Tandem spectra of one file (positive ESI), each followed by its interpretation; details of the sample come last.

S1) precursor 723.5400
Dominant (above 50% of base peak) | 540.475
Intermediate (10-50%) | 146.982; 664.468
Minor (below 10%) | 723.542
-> Tentatively the lipid SM 34:2;O2 (C39H77N2O6P, [M+Na]+). Estimated probability 0.55. RT = 1005 s.
Assigned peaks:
m/z 146.982 C2H5NaO4P+
m/z 664.468 C36H68NNaO6P+ (loss of C3H9N)
m/z 723.542 precursor

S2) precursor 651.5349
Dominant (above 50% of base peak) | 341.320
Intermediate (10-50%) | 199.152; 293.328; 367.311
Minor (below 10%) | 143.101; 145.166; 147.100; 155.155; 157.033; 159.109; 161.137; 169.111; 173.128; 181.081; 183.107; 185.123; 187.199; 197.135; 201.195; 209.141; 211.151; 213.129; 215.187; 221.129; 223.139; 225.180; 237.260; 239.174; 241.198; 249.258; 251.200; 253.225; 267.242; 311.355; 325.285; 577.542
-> Likely formula C43H72O5 ([M+H-H2O]+, ion C43H71O4+). A better scan would help confirm this. Estimated probability 0.88. RT = 1009 s.
Assigned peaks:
m/z 249.258 C18H33+
m/z 341.320 C25H41+

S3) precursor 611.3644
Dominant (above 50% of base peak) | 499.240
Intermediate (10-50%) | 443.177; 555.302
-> Ion formula probably C40H52O3P+. Estimated probability 0.66. RT = 1000 s.
Assigned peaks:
m/z 443.177 C28H28O3P+ (loss of C12H24)
m/z 499.240 C32H36O3P+ (loss of C8H16)
m/z 555.302 C36H44O3P+ (loss of C4H8)
Candidates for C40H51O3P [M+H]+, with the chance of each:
CC(C)(C)c1ccc(OP(Oc2ccc(-c3ccccc3)cc2)Oc2ccc(C(C)(C)C)cc2C(C)(C)C)c(C(C)(C)C)c1 (in silico), p=0.10
something else, p=0.90

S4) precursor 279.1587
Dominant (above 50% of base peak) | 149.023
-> Likely formula C16H22O4 ([M+H]+, ion C16H23O4+). Estimated probability 0.78. RT = 992 s.
Assigned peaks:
m/z 149.023 C8H5O3+ (loss of C8H18O)
Candidates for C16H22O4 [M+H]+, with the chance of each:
Diisobutyl phthalate, CC(C)COC(=O)c1ccccc1C(=O)OCC(C)C, p=0.29
Dibutyl phthalate, CCCCOC(=O)c1ccccc1C(=O)OCCCC, p=0.07
Octyl hydrogen phthalate, CCCCCCCCOC(=O)c1ccccc1C(=O)O, p=0.06
MEHP, CCCCC(CC)COC(=O)c1ccccc1C(=O)O, p=0.05
something else, p=0.53

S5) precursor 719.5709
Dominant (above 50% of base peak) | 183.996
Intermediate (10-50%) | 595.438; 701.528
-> Ion formula probably C39H80N2O7P+. A better scan would help confirm this. RT = 1060 s

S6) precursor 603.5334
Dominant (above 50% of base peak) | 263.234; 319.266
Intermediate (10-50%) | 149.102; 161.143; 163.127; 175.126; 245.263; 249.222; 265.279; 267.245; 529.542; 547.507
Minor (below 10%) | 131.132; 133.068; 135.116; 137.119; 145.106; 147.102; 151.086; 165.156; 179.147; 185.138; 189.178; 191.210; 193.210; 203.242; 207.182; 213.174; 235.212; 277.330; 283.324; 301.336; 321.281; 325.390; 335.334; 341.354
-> Ion formula probably C39H71O4+. RT = 1041 s

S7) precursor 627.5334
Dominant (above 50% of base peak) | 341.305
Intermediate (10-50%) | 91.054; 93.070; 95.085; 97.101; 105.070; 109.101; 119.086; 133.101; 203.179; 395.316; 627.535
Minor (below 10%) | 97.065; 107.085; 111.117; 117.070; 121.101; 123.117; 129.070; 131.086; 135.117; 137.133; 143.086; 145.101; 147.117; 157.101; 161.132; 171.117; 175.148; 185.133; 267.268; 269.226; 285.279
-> Ion formula probably C41H71O4+. RT = 1036 s.
Assigned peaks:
m/z 91.054 C7H7+
m/z 93.070 C7H9+
m/z 95.085 C7H11+
m/z 97.101 C7H13+
m/z 105.070 C8H9+
m/z 107.085 C8H11+
m/z 109.101 C8H13+
m/z 111.117 C8H15+
m/z 117.070 C9H9+
m/z 119.086 C9H11+
m/z 121.101 C9H13+
m/z 123.117 C9H15+
m/z 131.086 C10H11+
m/z 133.101 C10H13+
m/z 135.117 C10H15+
m/z 137.133 C10H17+
m/z 145.101 C11H13+
m/z 147.117 C11H15+
m/z 157.101 C12H13+
m/z 161.132 C12H17+
m/z 171.117 C13H15+
m/z 175.148 C13H19+
m/z 203.179 C15H23+
m/z 267.268 C18H35O+
m/z 269.226 C20H29+
m/z 341.305 C21H41O3+
m/z 395.316 C24H43O4+
m/z 627.535 precursor

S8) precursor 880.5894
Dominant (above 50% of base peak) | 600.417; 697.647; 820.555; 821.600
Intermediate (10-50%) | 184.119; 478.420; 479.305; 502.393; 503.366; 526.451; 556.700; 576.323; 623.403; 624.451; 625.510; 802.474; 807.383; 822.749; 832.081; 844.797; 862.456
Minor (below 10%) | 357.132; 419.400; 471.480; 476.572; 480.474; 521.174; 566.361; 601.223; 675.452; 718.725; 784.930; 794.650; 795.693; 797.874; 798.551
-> Ion formula probably C45H87NO13P+. A better scan would help confirm this. RT = 1046 s

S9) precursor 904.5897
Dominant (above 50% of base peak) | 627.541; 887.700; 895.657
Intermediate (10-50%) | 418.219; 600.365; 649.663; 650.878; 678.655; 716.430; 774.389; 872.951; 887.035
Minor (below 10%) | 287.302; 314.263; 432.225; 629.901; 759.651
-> Ion formula probably C47H87NO13P+. RT = 1033 s

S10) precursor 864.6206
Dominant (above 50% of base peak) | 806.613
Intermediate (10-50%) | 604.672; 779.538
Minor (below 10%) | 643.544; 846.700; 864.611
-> Ion formula probably C46H90NO11S+. A better scan would help confirm this. Estimated probability 0.75. RT = 1043 s.
Assigned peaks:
m/z 806.613 C44H88NO9S+ (loss of C2H2O2)

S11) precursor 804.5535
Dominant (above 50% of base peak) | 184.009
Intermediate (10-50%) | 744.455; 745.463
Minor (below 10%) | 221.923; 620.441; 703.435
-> Ion formula C46H79NO8P+; adduct and structure open. A better scan would help confirm this. RT = 1001 s

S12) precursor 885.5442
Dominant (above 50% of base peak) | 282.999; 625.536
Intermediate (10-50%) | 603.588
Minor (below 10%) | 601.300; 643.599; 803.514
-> Ion formula probably C45H83NaO13P+. A better scan would help confirm this. Estimated probability 0.72. RT = 1046 s.
Assigned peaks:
m/z 603.588 C44H75+
m/z 625.536 C36H74NaO6+

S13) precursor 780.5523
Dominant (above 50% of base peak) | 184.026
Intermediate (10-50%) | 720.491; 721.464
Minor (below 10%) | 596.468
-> Ion formula probably C44H79NO8P+. A better scan would help confirm this. RT = 1037 s

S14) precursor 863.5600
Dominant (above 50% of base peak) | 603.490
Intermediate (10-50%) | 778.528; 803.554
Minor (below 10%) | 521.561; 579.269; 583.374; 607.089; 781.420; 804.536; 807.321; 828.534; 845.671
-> Likely formula C45H83O13P ([M+H]+, ion C45H84O13P+). A better scan would help confirm this. Estimated probability 0.71. RT = 1047 s.
Assigned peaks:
m/z 583.374 C32H56O7P+
m/z 603.490 C38H68O3P+

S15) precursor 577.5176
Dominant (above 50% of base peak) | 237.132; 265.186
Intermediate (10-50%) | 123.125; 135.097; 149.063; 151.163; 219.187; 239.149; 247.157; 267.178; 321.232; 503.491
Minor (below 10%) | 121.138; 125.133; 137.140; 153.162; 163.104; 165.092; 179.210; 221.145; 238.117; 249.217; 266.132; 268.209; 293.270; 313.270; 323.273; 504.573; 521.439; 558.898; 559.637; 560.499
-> Ion formula C37H69O4+; adduct and structure open. A better scan would help confirm this. RT = 1019 s

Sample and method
MS platform: LTQ Velos ETD
Method: LC-MS/MS lipidomics positive mode
Run type: pooled QC
Title: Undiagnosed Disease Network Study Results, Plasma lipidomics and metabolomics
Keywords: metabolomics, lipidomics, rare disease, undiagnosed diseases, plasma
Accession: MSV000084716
